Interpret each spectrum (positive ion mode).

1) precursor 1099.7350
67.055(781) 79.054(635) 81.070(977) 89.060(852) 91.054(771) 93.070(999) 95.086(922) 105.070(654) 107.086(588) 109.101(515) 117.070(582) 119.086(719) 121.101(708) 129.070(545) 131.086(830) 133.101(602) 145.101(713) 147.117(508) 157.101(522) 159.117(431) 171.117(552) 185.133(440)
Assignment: C54H108NaO20+; most likely C54H108O20 as [M+Na]+. No structure assigned. Another ion of the same compound would help confirm this. RT = 8.6 min.
Assigned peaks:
- m/z 185.133 C14H17+
- m/z 171.117 C13H15+
- m/z 159.117 C12H15+
- m/z 157.101 C12H13+
- m/z 147.117 C11H15+
- m/z 145.101 C11H13+
- m/z 129.070 C10H9+
- m/z 121.101 C9H13+
- m/z 119.086 C9H11+
- m/z 117.070 C9H9+
- m/z 109.101 C8H13+
- m/z 107.086 C8H11+
- m/z 105.070 C8H9+
- m/z 95.086 C7H11+
- m/z 93.070 C7H9+
- m/z 91.054 C7H7+
- m/z 89.060 C4H9O2+
- m/z 81.070 C6H9+
- m/z 79.054 C6H7+
- m/z 67.055 C5H7+

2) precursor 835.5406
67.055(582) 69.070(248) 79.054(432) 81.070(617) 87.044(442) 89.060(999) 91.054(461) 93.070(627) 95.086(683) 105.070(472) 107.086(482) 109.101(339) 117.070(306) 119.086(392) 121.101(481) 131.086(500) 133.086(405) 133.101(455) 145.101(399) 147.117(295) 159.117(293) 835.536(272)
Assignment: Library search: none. Formula: undetermined. Fragments with one fitting formula: 159.117 C12H15+, 147.117 C11H15+, 145.101 C11H13+, 121.101 C9H13+, 119.086 C9H11+, 117.070 C9H9+, 109.101 C8H13+, 107.086 C8H11+, 105.070 C8H9+, 95.086 C7H11+, 93.070 C7H9+, 91.054 C7H7+, 89.060 C4H9O2+, 87.044 C4H7O2+, 81.070 C6H9+, 79.054 C6H7+, 69.070 C5H9+, 67.055 C5H7+. Possible markers: 91.054 (benzyl or tropylium), 89.060 (polyethylene glycol unit). RT = 8.4 min

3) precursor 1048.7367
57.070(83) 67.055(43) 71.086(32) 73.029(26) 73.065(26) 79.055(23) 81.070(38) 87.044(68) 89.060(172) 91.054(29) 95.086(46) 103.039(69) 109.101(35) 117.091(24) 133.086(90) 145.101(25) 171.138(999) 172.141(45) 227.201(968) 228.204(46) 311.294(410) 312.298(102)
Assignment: C52H106NO19+; most likely C52H102O19 as [M+NH4]+. No structure assigned. RT = 8.5 min.
Assigned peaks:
- m/z 311.294 C20H39O2+
- m/z 227.201 C14H27O2+
- m/z 171.138 C10H19O2+
- m/z 103.039 C4H7O3+
- m/z 95.086 C7H11+
- m/z 89.060 C4H9O2+
- m/z 87.044 C4H7O2+
- m/z 67.055 C5H7+
- m/z 57.070 C4H9+
Chance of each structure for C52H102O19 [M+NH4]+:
- CCCCCCCCCCCC(=O)OCCOCCOCCOCCOCCOCCOCCOCCOCCOCCOCCOCCOCCOCCOCCOCCOC(=O)CCCCCCC (in silico) 0.19
- not listed 0.81

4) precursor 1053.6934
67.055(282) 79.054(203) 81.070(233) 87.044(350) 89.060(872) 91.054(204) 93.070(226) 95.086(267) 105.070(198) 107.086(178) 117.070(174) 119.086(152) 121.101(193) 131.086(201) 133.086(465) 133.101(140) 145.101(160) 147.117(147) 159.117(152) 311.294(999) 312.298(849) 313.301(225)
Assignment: C52H102NaO19+; most likely C52H102O19 as [M+Na]+. No structure assigned. Another ion of the same compound would help confirm this. RT = 8.5 min.
Assigned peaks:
- m/z 311.294 C20H39O2+
- m/z 159.117 C12H15+
- m/z 147.117 C11H15+
- m/z 145.101 C11H13+
- m/z 121.101 C9H13+
- m/z 119.086 C9H11+
- m/z 117.070 C9H9+
- m/z 107.086 C8H11+
- m/z 105.070 C8H9+
- m/z 95.086 C7H11+
- m/z 93.070 C7H9+
- m/z 91.054 C7H7+
- m/z 89.060 C4H9O2+
- m/z 87.044 C4H7O2+
- m/z 81.070 C6H9+
- m/z 79.054 C6H7+
- m/z 67.055 C5H7+

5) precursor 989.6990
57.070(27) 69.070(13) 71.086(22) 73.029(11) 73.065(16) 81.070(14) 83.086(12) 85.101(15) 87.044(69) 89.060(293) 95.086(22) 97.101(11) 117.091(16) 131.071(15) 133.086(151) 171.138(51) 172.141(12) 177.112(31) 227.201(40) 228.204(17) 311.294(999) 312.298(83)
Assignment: Best ion formula, uncertain: C50H101O18+. Another ion of the same compound would help confirm this. RT = 8.6 min.
Assigned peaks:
- m/z 311.294 C20H39O2+
- m/z 227.201 C14H27O2+
- m/z 171.138 C10H19O2+
- m/z 89.060 C4H9O2+
- m/z 87.044 C4H7O2+

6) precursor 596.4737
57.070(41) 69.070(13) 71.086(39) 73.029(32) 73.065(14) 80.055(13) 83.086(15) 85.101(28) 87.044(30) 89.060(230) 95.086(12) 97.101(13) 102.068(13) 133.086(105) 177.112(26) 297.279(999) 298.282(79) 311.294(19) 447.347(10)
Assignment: C31H66NO9+; most likely C31H62O9 as [M+NH4]+. No structure assigned. Class: Fatty Acyls. RT = 8.5 min.
Assigned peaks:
- m/z 297.279 C19H37O2+
- m/z 57.070 C4H9+
Chance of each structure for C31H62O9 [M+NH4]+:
- CCCCCCCCCCCCCCCCC(=O)OCCOCCOCCOCCOCCOCCOCCO (in silico) 0.20
- not listed 0.80

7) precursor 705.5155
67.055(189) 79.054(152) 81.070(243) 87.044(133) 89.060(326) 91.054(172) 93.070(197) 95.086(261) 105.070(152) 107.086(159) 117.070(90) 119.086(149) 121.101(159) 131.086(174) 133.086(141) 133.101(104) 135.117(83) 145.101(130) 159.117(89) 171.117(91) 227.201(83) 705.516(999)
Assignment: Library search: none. Tentative formulas, best first: C38H73O11+ 0.29; C37H74N2O8P+ 0.14. Fragments with one fitting formula: 171.117 C13H15+, 159.117 C12H15+, 145.101 C11H13+, 135.117 C10H15+, 121.101 C9H13+, 119.086 C9H11+, 117.070 C9H9+, 107.086 C8H11+, 105.070 C8H9+, 95.086 C7H11+, 93.070 C7H9+, 91.054 C7H7+, 89.060 C4H9O2+, 87.044 C4H7O2+, 81.070 C6H9+, 79.054 C6H7+, 67.055 C5H7+. Possible markers: 91.054 (benzyl or tropylium), 89.060 (polyethylene glycol unit). RT = 8.5 min

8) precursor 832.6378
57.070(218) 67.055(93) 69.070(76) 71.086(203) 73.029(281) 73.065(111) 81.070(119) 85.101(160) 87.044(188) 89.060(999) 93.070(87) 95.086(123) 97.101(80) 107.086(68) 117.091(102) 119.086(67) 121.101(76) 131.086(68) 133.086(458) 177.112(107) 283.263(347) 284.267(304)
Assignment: C42H90NO14+; most likely C42H86O14 as [M+NH4]+. No structure assigned. A better scan would help confirm this. RT = 8.4 min.
Assigned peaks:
- m/z 283.263 C18H35O2+
- m/z 121.101 C9H13+
- m/z 119.086 C9H11+
- m/z 117.091 C6H13O2+
- m/z 107.086 C8H11+
- m/z 97.101 C7H13+
- m/z 95.086 C7H11+
- m/z 93.070 C7H9+
- m/z 89.060 C4H9O2+
- m/z 87.044 C4H7O2+
- m/z 85.101 C6H13+
- m/z 81.070 C6H9+
- m/z 73.065 C4H9O+
- m/z 73.029 C3H5O2+
- m/z 71.086 C5H11+
- m/z 69.070 C5H9+
- m/z 67.055 C5H7+
- m/z 57.070 C4H9+
Chance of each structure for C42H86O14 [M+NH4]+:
- CCCCCCCCCCCCCCCCOCCOCCOCCOCCOCCOCCOCCOCCOCCOCCOCCOCCOCCO 0.40
- not listed 0.60

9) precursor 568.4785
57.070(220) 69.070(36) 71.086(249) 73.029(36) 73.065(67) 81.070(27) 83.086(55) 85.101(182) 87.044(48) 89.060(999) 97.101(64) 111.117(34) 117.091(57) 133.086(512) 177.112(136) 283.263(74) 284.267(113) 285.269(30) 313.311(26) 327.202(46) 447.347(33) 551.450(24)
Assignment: Tentatively CCCCCCCCCCCCCCCCOCCOCCOCCOCCOCCOCCOCCO or a related isomer (C30H62O8, [M+NH4]+). RT = 8.6 min.
Assigned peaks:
- m/z 327.202 C14H31O8+
- m/z 283.263 C18H35O2+
- m/z 117.091 C6H13O2+
- m/z 97.101 C7H13+
- m/z 87.044 C4H7O2+
- m/z 85.101 C6H13+
- m/z 83.086 C6H11+
- m/z 73.065 C4H9O+
- m/z 71.086 C5H11+
- m/z 57.070 C4H9+
Chance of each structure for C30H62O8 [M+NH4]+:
- CCCCCCCCCCCCCCCCOCCOCCOCCOCCOCCOCCOCCO 0.65
- not listed 0.35

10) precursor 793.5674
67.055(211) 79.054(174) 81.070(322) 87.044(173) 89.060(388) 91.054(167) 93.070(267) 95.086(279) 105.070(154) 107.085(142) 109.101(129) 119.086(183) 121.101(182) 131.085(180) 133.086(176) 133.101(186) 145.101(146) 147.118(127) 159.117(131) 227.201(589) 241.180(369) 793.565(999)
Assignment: C40H82NaO13+; most likely C40H82O13 as [M+Na]+. No structure assigned. Class: Organooxygen compounds. Another ion of the same compound would help confirm this. RT = 8.5 min.
Assigned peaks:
- m/z 793.565 C40H82NaO13+ precursor
- m/z 241.180 C14H25O3+
- m/z 227.201 C14H27O2+
- m/z 159.117 C12H15+
- m/z 147.118 C11H15+
- m/z 145.101 C11H13+
- m/z 121.101 C9H13+
- m/z 119.086 C9H11+
- m/z 109.101 C8H13+
- m/z 107.085 C8H11+
- m/z 105.070 C8H9+
- m/z 95.086 C7H11+
- m/z 93.070 C7H9+
- m/z 91.054 C7H7+
- m/z 89.060 C4H9O2+
- m/z 87.044 C4H7O2+
- m/z 81.070 C6H9+
- m/z 79.054 C6H7+
- m/z 67.055 C5H7+

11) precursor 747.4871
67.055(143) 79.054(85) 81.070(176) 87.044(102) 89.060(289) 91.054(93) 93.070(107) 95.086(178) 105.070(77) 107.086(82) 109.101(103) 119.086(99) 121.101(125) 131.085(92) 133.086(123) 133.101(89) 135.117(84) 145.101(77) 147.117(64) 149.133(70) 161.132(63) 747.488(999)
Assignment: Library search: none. Tentative formulas, best first: C39H71O13+ 0.63. If right, neutral C39H70O13, [M+H]+. If C39H71O13+: fragment formulas: 161.132 C12H17+, 149.133 C11H17+, 147.117 C11H15+, 145.101 C11H13+, 135.117 C10H15+, 121.101 C9H13+, 119.086 C9H11+, 109.101 C8H13+, 107.086 C8H11+, 105.070 C8H9+, 95.086 C7H11+, 93.070 C7H9+, 91.054 C7H7+, 89.060 C4H9O2+, 87.044 C4H7O2+, 81.070 C6H9+, 79.054 C6H7+, 67.055 C5H7+. RT = 8.5 min

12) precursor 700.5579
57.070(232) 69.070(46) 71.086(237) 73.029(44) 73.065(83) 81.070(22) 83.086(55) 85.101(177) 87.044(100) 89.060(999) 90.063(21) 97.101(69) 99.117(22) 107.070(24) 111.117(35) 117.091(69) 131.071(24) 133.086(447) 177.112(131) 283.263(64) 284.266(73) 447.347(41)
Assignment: Tentatively CCCCCCCCCCCCCCCCOCCOCCOCCOCCOCCOCCOCCOCCOCCOCCO or a related isomer (C36H74O11, [M+NH4]+). Class: Organooxygen compounds. RT = 8.5 min.
Assigned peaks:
- m/z 283.263 C18H35O2+
- m/z 117.091 C6H13O2+
- m/z 97.101 C7H13+
- m/z 89.060 C4H9O2+
- m/z 87.044 C4H7O2+
- m/z 85.101 C6H13+
- m/z 83.086 C6H11+
- m/z 73.065 C4H9O+
- m/z 73.029 C3H5O2+
- m/z 71.086 C5H11+
- m/z 69.070 C5H9+
- m/z 57.070 C4H9+
Chance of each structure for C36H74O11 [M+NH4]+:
- CCCCCCCCCCCCCCCCOCCOCCOCCOCCOCCOCCOCCOCCOCCOCCO 0.40
- not listed 0.60

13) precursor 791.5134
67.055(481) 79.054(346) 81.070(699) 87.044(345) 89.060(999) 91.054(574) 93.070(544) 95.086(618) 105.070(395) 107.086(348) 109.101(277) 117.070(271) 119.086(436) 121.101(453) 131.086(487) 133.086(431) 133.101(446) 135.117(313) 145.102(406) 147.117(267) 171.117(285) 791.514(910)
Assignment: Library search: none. Formula: undetermined. Fragments with one fitting formula: 171.117 C13H15+, 147.117 C11H15+, 145.102 C11H13+, 135.117 C10H15+, 121.101 C9H13+, 119.086 C9H11+, 117.070 C9H9+, 109.101 C8H13+, 107.086 C8H11+, 105.070 C8H9+, 95.086 C7H11+, 93.070 C7H9+, 91.054 C7H7+, 89.060 C4H9O2+, 87.044 C4H7O2+, 81.070 C6H9+, 79.054 C6H7+, 67.055 C5H7+. Possible markers: 91.054 (benzyl or tropylium), 89.060 (polyethylene glycol unit). RT = 8.5 min

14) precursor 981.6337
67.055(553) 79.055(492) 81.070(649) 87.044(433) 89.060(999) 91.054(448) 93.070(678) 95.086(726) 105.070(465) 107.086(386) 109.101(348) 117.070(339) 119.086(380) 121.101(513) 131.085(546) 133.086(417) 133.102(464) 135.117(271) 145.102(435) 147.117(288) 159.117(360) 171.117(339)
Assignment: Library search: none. Formula: undetermined. Fragments with one fitting formula: 171.117 C13H15+, 159.117 C12H15+, 147.117 C11H15+, 135.117 C10H15+, 121.101 C9H13+, 119.086 C9H11+, 117.070 C9H9+, 109.101 C8H13+, 107.086 C8H11+, 105.070 C8H9+, 95.086 C7H11+, 93.070 C7H9+, 91.054 C7H7+, 89.060 C4H9O2+, 87.044 C4H7O2+, 81.070 C6H9+, 79.055 C6H7+, 67.055 C5H7+. Possible markers: 91.054 (benzyl or tropylium), 89.060 (polyethylene glycol unit). RT = 8.6 min

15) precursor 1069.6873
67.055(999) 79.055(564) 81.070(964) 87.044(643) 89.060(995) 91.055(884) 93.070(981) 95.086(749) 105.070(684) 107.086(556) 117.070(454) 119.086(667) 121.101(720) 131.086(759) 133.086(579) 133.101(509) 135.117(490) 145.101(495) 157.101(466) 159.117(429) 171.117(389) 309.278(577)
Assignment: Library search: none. Formula: undetermined. Fragments with one fitting formula: 171.117 C13H15+, 159.117 C12H15+, 157.101 C12H13+, 145.101 C11H13+, 135.117 C10H15+, 121.101 C9H13+, 119.086 C9H11+, 117.070 C9H9+, 107.086 C8H11+, 105.070 C8H9+, 95.086 C7H11+, 93.070 C7H9+, 91.055 C7H7+, 89.060 C4H9O2+, 87.044 C4H7O2+, 81.070 C6H9+, 79.055 C6H7+, 67.055 C5H7+. Possible markers: 91.055 (benzyl or tropylium), 89.060 (polyethylene glycol unit). RT = 8.6 min

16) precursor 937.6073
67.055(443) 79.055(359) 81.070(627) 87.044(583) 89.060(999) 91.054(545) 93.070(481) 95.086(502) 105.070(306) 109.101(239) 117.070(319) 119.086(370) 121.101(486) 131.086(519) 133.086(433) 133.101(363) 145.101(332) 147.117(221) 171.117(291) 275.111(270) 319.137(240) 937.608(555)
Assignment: C46H90NaO17+; most likely C46H90O17 as [M+Na]+. No structure assigned. Class: Carboxylic acids and derivatives. Another ion of the same compound would help confirm this. RT = 8.6 min.
Assigned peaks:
- m/z 937.608 C46H90NaO17+ precursor
- m/z 319.137 C12H24NaO8+
- m/z 275.111 C10H20NaO7+
- m/z 171.117 C13H15+
- m/z 147.117 C11H15+
- m/z 145.101 C11H13+
- m/z 121.101 C9H13+
- m/z 119.086 C9H11+
- m/z 117.070 C9H9+
- m/z 109.101 C8H13+
- m/z 105.070 C8H9+
- m/z 95.086 C7H11+
- m/z 93.070 C7H9+
- m/z 91.054 C7H7+
- m/z 89.060 C4H9O2+
- m/z 87.044 C4H7O2+
- m/z 81.070 C6H9+
- m/z 79.055 C6H7+
- m/z 67.055 C5H7+

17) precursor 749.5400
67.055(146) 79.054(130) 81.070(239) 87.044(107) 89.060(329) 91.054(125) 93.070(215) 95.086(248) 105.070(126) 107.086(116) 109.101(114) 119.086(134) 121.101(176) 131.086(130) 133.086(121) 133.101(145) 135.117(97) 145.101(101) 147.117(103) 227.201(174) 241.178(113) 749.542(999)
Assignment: C38H78NaO12+; most likely C38H78O12 as [M+Na]+. No structure assigned. Another ion of the same compound would help confirm this. RT = 8.5 min.
Assigned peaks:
- m/z 749.542 C38H78NaO12+ precursor
- m/z 241.178 C12H26NaO3+
- m/z 227.201 C14H27O2+
- m/z 147.117 C11H15+
- m/z 145.101 C11H13+
- m/z 135.117 C10H15+
- m/z 121.101 C9H13+
- m/z 119.086 C9H11+
- m/z 109.101 C8H13+
- m/z 107.086 C8H11+
- m/z 105.070 C8H9+
- m/z 95.086 C7H11+
- m/z 93.070 C7H9+
- m/z 91.054 C7H7+
- m/z 89.060 C4H9O2+
- m/z 87.044 C4H7O2+
- m/z 81.070 C6H9+
- m/z 79.054 C6H7+
- m/z 67.055 C5H7+

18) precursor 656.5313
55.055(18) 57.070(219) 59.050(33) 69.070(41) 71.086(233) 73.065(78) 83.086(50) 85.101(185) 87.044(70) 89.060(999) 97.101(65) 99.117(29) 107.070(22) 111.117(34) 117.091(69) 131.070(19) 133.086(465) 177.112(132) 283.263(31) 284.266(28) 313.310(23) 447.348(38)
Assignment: Likely CCCCCCCCCCCCCCCCOCCOCCOCCOCCOCCOCCOCCOCCOCCO or a close isomer (C34H70O10, [M+NH4]+). RT = 8.5 min.
Assigned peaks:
- m/z 117.091 C6H13O2+
- m/z 97.101 C7H13+
- m/z 87.044 C4H7O2+
- m/z 85.101 C6H13+
- m/z 83.086 C6H11+
- m/z 73.065 C4H9O+
- m/z 71.086 C5H11+
- m/z 69.070 C5H9+
- m/z 57.070 C4H9+
Chance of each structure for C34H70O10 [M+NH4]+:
- CCCCCCCCCCCCCCCCOCCOCCOCCOCCOCCOCCOCCOCCOCCO 0.71
- not listed 0.29

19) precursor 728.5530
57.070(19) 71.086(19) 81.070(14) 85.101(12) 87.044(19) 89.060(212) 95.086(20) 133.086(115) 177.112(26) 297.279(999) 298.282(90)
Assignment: C37H78NO12+; most likely C37H74O12 as [M+NH4]+. No structure assigned. RT = 8.4 min.
Assigned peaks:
- m/z 297.279 C19H37O2+
- m/z 89.060 C4H9O2+
Chance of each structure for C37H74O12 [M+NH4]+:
- CCCCCCCCCCCCCCCCC(=O)OCCOCCOCCOCCOCCOCCOCCOCCOCCOCCO (in silico) 0.19
- not listed 0.81

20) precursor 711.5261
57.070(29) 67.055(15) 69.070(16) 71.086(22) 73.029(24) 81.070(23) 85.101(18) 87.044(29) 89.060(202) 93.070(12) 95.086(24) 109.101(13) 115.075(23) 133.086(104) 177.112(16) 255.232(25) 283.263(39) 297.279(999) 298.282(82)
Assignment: Best ion formula, uncertain: C37H75O12+. Another ion of the same compound would help confirm this. RT = 8.5 min.
Assigned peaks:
- m/z 297.279 C19H37O2+
- m/z 89.060 C4H9O2+

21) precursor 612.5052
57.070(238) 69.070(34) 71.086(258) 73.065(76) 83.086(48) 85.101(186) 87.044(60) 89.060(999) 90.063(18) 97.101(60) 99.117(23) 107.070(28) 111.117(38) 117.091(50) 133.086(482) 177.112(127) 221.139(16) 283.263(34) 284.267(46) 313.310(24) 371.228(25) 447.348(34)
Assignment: C32H70NO9+; most likely C32H66O9 as [M+NH4]+. No structure assigned. RT = 8.6 min.
Assigned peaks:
- m/z 117.091 C6H13O2+
- m/z 97.101 C7H13+
- m/z 87.044 C4H7O2+
- m/z 85.101 C6H13+
- m/z 83.086 C6H11+
- m/z 73.065 C4H9O+
- m/z 71.086 C5H11+
- m/z 57.070 C4H9+
Chance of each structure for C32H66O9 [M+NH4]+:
- CCCCCCCCCCCCCCCCOCCOCCOCCOCCOCCOCCOCCOCCO 0.47
- not listed 0.53

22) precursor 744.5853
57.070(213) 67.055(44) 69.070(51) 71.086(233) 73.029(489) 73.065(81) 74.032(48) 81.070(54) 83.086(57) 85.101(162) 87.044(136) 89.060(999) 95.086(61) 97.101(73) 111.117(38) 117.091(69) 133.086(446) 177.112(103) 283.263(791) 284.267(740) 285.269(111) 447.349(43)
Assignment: Likely CCCCCCCCCCCCCCCCOCCOCCOCCOCCOCCOCCOCCOCCOCCOCCOCCO or a close isomer (C38H78O12, [M+NH4]+). RT = 8.5 min.
Assigned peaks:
- m/z 283.263 C18H35O2+
- m/z 117.091 C6H13O2+
- m/z 97.101 C7H13+
- m/z 95.086 C7H11+
- m/z 89.060 C4H9O2+
- m/z 87.044 C4H7O2+
- m/z 85.101 C6H13+
- m/z 83.086 C6H11+
- m/z 81.070 C6H9+
- m/z 73.065 C4H9O+
- m/z 73.029 C3H5O2+
- m/z 71.086 C5H11+
- m/z 69.070 C5H9+
- m/z 67.055 C5H7+
- m/z 57.070 C4H9+
Chance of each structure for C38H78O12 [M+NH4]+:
- CCCCCCCCCCCCCCCCOCCOCCOCCOCCOCCOCCOCCOCCOCCOCCOCCO 0.73
- not listed 0.27

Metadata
Organism or sample type: Homo sapiens
Instrument: Q Exactive
This injection: extract: 90% methanol; method: C18 RP-UHPLC Q Exactive positive; material: feces; swab type: S1
Title: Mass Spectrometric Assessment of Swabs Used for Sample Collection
